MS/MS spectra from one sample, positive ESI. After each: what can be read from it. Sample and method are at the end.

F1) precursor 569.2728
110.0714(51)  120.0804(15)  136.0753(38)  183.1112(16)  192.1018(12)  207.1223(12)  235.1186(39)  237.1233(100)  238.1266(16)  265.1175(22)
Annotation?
No formula scored well. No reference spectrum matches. Observed at 272 s.

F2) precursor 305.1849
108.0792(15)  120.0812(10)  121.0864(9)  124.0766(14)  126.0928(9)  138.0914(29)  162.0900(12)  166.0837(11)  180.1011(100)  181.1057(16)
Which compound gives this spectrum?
The ion is C17H25N2O3+. This scan alone may not settle the call. Observed at 271 s.
Annotated peaks: 180.1011: C10H14NO2+; 166.0837: C9H12NO2+; 162.0900: C10H12NO+; 138.0914: C8H12NO+; 124.0766: C7H10NO+; 121.0864: C5H13O3+; 108.0792: C7H10N+

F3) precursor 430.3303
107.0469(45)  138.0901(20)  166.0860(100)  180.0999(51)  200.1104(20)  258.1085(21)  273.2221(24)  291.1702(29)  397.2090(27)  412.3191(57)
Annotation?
Tentative composition C27H44NO3+. Some main peaks are unassigned, so the spectrum may be mixed. Observed at 371 s.

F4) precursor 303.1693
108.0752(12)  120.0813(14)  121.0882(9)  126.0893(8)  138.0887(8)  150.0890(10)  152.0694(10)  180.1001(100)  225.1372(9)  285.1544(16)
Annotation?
Likely formula C17H22N2O3 ([M+H]+, ion C17H23N2O3+). This scan alone may not settle the call. Observed at 306 s.
Annotated peaks: 225.1372: C15H17N2+ loss of C2H6O3; 180.1001: C10H14NO2+; 152.0694: C8H10NO2+; 150.0890: C9H12NO+; 126.0893: C7H12NO+

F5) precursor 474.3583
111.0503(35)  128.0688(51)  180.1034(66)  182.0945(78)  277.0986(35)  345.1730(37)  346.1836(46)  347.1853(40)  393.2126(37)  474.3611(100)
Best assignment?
Tentative composition C29H48NO4+. This ion alone may not settle the call. Some main peaks are unassigned, so the spectrum may be mixed. Observed at 302 s.

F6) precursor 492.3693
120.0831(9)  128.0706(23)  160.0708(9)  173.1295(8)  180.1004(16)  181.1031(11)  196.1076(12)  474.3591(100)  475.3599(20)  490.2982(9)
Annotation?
Likely formula C29H49NO5 ([M+H]+, ion C29H50NO5+). Likely class: Steroids and steroid derivatives. This scan alone may not settle the call. Observed at 303 s.
Annotated peaks: 474.3591: C29H48NO4+ loss of H2O; 180.1004: C10H14NO2+; 128.0706: C6H10NO2+

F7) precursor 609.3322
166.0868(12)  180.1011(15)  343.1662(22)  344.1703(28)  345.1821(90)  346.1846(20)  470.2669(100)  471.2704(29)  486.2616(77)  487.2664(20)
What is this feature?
Ranked ion formulas (unconfirmed): C38H45N2O5+, score 0.11. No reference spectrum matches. Observed at 289 s.

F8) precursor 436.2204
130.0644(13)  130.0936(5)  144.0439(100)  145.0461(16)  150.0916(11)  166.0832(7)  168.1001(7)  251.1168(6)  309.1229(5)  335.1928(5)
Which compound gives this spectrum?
Ranked ion formulas (unconfirmed): C25H30N3O4+, score 0.11. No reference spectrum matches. Observed at 372 s.

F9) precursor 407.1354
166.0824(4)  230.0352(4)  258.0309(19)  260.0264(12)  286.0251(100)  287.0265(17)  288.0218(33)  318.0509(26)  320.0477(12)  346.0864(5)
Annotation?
Likely Amlodipine metabolite M9, CCOC(=O)c1c(COCCN)nc(C)c(C(=O)OC)c1-c1ccccc1Cl (C20H23ClN2O5, [M+H]+). Some main peaks are unassigned, so the spectrum may be mixed. Observed at 326 s.

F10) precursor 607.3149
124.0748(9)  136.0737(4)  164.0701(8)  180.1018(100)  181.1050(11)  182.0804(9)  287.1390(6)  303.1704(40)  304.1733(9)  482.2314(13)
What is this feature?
Likely formula C33H42N4O7 ([M+H]+, ion C33H43N4O7+). Likely class: Tetrapyrroles and derivatives. Observed at 356 s.
Annotated peaks: 182.0804: C9H12NO3+; 180.1018: C10H14NO2+; 164.0701: C9H10NO2+; 124.0748: C7H10NO+

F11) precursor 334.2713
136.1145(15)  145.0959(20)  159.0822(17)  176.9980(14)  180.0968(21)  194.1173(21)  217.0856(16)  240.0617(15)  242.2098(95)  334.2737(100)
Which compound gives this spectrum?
Tentative composition C21H36NO2+. This scan alone may not settle the call. Some main peaks are unassigned, so the spectrum may be mixed. Observed at 373 s.

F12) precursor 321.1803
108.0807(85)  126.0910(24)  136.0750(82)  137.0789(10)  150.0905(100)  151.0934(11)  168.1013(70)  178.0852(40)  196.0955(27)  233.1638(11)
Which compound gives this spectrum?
Likely formula C17H24N2O4 ([M+H]+, ion C17H25N2O4+). Observed at 305 s.
Annotated peaks: 233.1638: C14H21N2O+ loss of C3H4O3; 196.0955: C10H14NO3+; 178.0852: C10H12NO2+; 168.1013: C9H14NO2+; 150.0905: C9H12NO+; 136.0750: C8H10NO+; 126.0910: C7H12NO+; 108.0807: C7H10N+

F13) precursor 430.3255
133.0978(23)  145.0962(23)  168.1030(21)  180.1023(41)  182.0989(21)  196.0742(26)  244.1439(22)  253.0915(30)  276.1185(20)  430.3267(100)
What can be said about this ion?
Tentative composition C27H44NO3+. This scan alone may not settle the call. Some main peaks are unassigned, so the spectrum may be mixed. Observed at 333 s.

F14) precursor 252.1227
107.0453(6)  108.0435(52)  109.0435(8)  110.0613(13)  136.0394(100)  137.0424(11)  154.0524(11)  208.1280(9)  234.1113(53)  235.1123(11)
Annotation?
Neutral losses: H2O to 234.1113. Ranked ion formulas (unconfirmed): C13H18NO4+, score 0.94. Top candidate: [M+H]+ of C13H17NO4. Assuming C13H18NO4+: fragments: 234.1113 C13H16NO3+, 136.0394 C7H6NO2+, 110.0613 C6H8NO+, 108.0435 C6H6NO+. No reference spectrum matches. Observed at 361 s.

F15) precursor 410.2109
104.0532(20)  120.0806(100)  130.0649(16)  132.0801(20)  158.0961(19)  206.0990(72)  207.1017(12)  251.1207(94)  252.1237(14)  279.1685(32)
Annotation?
[M+H]+ of C20H31N3O4S; a weak lead is Met-Phe-Leu, CSCCC(N)C(=O)NC(Cc1ccccc1)C(=O)NC(CC(C)C)C(=O)O or something close to it. Likely class: Polypeptides. Observed at 267 s.
Annotated peaks: 279.1685: C15H23N2O3+; 251.1207: C13H19N2OS+; 206.0990: C12H16NS+; 158.0961: C11H12N+; 132.0801: C9H10N+; 130.0649: C9H8N+; 104.0532: C4H10NS+
Ranked candidates for C20H31N3O4S [M+H]+: Met-Phe-Leu, CSCCC(N)C(=O)NC(Cc1ccccc1)C(=O)NC(CC(C)C)C(=O)O 55%; Met-Phe-Ile, CCC(C)C(NC(=O)C(Cc1ccccc1)NC(=O)C(N)CCSC)C(=O)O 6%; none of these 39%

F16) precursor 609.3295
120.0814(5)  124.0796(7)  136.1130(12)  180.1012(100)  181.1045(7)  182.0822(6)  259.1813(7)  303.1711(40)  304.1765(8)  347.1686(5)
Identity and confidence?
Likely formula C33H44N4O7 ([M+H]+, ion C33H45N4O7+). Likely class: Tetrapyrroles and derivatives. Observed at 359 s.
Annotated peaks: 347.1686: C17H23N4O4+; 259.1813: C16H23N2O+; 182.0822: C9H12NO3+; 180.1012: C10H14NO2+; 136.1130: C9H14N+
Ranked candidates for C33H44N4O7 [M+H]+: CCC1=C(C)C(Cc2[nH]c(Cc3[nH]c(CC4NC(=O)C(C)=C4CCO)c(C)c3CCC(=O)O)c(CCC(=O)O)c2C)NC1=O 30%; CC=C1C(=O)NC(Cc2[nH]c(Cc3[nH]c(=CC4NC(=O)C(C)C4CC)c(=CO)c3CCC(=O)O)c(CCC(=O)O)c2C)C1C 4%; CCC1C(=O)NC(Cc2[nH]c(Cc3[nH]c(C=C4NC(=O)C(C)C4CC)c(C)c3CCC(=O)O)c(CCC(=O)O)c2C)C1=CO 4%; none of these 62%

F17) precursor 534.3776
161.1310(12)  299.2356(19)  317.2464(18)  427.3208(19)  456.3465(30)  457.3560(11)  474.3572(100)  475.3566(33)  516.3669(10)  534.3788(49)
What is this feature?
Likely formula C31H51NO6 ([M+H]+, ion C31H52NO6+). Observed at 369 s.
Annotated peaks: 534.3788: C31H52NO6+ (precursor); 516.3669: C31H50NO5+ loss of H2O; 474.3572: C29H48NO4+ loss of C2H4O2; 457.3560: C26H49O6+ loss of C5H3N; 456.3465: C29H46NO3+ loss of C2H6O3; 427.3208: C28H43O3+; 317.2464: C21H33O2+; 299.2356: C21H31O+; 161.1310: C12H17+

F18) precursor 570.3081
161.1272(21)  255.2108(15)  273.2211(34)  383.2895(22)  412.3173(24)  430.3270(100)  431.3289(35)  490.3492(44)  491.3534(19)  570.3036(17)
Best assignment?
Likely formula C29H47NO8S ([M+H]+, ion C29H48NO8S+). Observed at 382 s.
Annotated peaks: 570.3036: C29H48NO8S+ (precursor); 490.3492: C29H48NO5+ loss of SO3; 412.3173: C27H42NO2+; 383.2895: C26H39O2+

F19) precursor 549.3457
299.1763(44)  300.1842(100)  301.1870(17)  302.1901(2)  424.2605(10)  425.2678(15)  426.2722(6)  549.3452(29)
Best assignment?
Tentative composition C32H45N4O4+. This scan alone may not settle the call. Observed at 361 s.
Annotated peaks: 549.3452: C32H45N4O4+ (precursor); 425.2678: C27H37O4+

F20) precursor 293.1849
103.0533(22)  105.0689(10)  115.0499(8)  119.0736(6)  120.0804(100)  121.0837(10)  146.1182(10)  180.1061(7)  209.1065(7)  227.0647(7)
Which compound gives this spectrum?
Likely formula C16H24N2O3 ([M+H]+, ion C16H25N2O3+). Observed at 270 s.
Annotated peaks: 209.1065: C14H13N2+ loss of C2H12O3; 146.1182: C7H16NO2+; 115.0499: C4H7N2O2+; 105.0689: C8H9+; 103.0533: C8H7+

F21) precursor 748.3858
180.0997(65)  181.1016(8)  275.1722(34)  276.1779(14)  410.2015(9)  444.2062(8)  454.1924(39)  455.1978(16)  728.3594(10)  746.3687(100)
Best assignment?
Ranked ion formulas (unconfirmed): C46H54NO8+, score 0.09; C39H58NO13+, score 0.09. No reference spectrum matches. Observed at 350 s.

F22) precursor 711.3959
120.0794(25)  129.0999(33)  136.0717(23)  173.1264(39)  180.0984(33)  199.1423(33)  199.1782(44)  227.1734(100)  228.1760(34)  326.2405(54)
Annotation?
No formula scored well. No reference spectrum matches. Observed at 327 s.

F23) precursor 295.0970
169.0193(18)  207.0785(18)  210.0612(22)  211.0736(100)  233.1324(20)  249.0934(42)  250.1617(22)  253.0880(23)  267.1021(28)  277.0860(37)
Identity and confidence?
Tentative composition C18H15O4+. Some main peaks are unassigned, so the spectrum may be mixed. Observed at 263 s.

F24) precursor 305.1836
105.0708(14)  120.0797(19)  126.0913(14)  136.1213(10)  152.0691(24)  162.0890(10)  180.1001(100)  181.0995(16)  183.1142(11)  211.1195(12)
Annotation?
Ranked ion formulas (unconfirmed): C17H25N2O3+, score 0.10. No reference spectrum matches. Observed at 309 s.

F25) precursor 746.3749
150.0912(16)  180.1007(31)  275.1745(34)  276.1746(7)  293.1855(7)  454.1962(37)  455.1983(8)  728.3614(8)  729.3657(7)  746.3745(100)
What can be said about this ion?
Neutral losses: H2O to 728.3614. Ranked ion formulas (unconfirmed): C39H56NO13+, score 0.54; C46H52NO8+, score 0.15. Top candidate: [M+H]+ of C39H55NO13. Assuming C39H56NO13+: fragment formulas: 728.3614 C39H54NO12+, 276.1746 C20H22N+, 180.1007 C10H14NO2+, 150.0912 C9H12NO+. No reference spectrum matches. Observed at 351 s.

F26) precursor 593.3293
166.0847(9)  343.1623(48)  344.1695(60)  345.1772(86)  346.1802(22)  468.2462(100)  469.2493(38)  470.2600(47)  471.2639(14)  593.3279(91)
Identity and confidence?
Likely formula C33H44N4O6 ([M+H]+, ion C33H45N4O6+). Likely class: Tetrapyrroles and derivatives. Observed at 318 s.
Annotated peaks: 593.3279: C33H45N4O6+ (precursor); 470.2600: C26H36N3O5+; 166.0847: C9H12NO2+
Ranked candidates for C33H44N4O6 [M+H]+: CCC1=C(C)C(=O)NC1CC1=NC(=Cc2[nH]c(CC3NC(=O)C(CC)C3C)c(C)c2CCC(=O)O)C(CCC(=O)O)=C1C (in silico) 12%; CCC=C(C)C(Cc1[nH]c(C=C2N=C(CC3NC(=O)C(C)=C3CC)C(C)=C2CCC(=O)O)c(CCC(=O)O)c1C)NC=O 4%; none of these 84%

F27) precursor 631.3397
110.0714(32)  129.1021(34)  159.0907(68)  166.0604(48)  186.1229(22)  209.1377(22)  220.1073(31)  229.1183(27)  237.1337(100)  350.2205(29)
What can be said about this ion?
No formula scored well. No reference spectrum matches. Observed at 297 s.

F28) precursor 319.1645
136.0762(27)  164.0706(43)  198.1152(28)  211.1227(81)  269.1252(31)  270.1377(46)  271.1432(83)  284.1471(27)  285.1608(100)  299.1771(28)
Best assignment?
Likely formula C17H22N2O4 ([M+H]+, ion C17H23N2O4+). This scan alone may not settle the call. Observed at 296 s.
Annotated peaks: 271.1432: C16H19N2O2+ loss of CH4O2; 269.1252: C16H17N2O2+ loss of CH6O2; 211.1227: C14H15N2+; 164.0706: C9H10NO2+; 136.0762: C8H10NO+

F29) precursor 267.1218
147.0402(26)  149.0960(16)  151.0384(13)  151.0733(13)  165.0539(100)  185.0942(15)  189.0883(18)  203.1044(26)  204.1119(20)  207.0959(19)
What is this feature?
Tentative composition C14H19O5+. Observed at 298 s.
Annotated peaks: 203.1044: C13H15O2+ loss of CH2O2 + H2O; 189.0883: C12H13O2+ loss of C2H6O3; 185.0942: C13H13O+ loss of CH6O4; 165.0539: C9H9O3+; 151.0733: C9H11O2+; 151.0384: C8H7O3+; 149.0960: C10H13O+

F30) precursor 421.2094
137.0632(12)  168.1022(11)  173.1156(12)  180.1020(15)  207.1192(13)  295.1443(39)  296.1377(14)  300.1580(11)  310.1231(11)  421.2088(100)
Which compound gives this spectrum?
Likely formula C23H30N2O4 ([M+Na]+, ion C23H30N2NaO4+). This ion alone may not settle the call. Observed at 367 s.
Annotated peaks: 421.2088: C23H30N2NaO4+ (precursor); 180.1020: C10H14NO2+; 173.1156: C9H17O3+; 168.1022: C9H14NO2+

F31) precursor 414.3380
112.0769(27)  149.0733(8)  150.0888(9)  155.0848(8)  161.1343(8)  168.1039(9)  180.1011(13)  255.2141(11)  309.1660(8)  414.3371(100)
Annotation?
Tentative composition C27H44NO2+. This scan alone may not settle the call. Observed at 355 s.

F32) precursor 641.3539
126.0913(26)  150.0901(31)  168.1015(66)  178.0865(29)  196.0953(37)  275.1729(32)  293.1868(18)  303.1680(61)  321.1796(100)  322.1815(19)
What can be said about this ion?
Tentative composition C34H49N4O8+. This ion alone may not settle the call. Observed at 306 s.
Annotated peaks: 196.0953: C10H14NO3+; 178.0865: C10H12NO2+; 168.1015: C9H14NO2+; 150.0901: C9H12NO+; 126.0913: C7H12NO+

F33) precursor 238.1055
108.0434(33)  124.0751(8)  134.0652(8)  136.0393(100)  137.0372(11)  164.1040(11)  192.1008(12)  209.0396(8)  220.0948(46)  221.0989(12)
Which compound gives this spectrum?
Likely formula C12H15NO4 ([M+H]+, ion C12H16NO4+). Observed at 307 s.
Annotated peaks: 220.0948: C12H14NO3+ loss of H2O; 192.1008: C11H14NO2+ loss of CH2O2; 136.0393: C7H6NO2+; 124.0751: C7H10NO+; 108.0434: C6H6NO+

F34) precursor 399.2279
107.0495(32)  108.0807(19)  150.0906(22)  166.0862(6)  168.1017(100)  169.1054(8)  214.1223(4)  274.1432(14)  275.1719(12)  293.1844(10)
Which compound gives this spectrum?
Likely formula C23H30N2O4 ([M+H]+, ion C23H31N2O4+). Observed at 366 s.
Annotated peaks: 293.1844: C16H25N2O3+; 275.1719: C16H23N2O2+; 274.1432: C16H20NO3+; 214.1223: C14H16NO+; 168.1017: C9H14NO2+; 166.0862: C9H12NO2+; 150.0906: C9H12NO+; 108.0807: C7H10N+; 107.0495: C7H7O+

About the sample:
Organism: Homo sapiens
MS platform: maXis
Study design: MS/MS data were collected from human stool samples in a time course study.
This injection: method: maXis instrument, MS/MS; material: stool
Title: Human Stool Study from Human Stool
Accession: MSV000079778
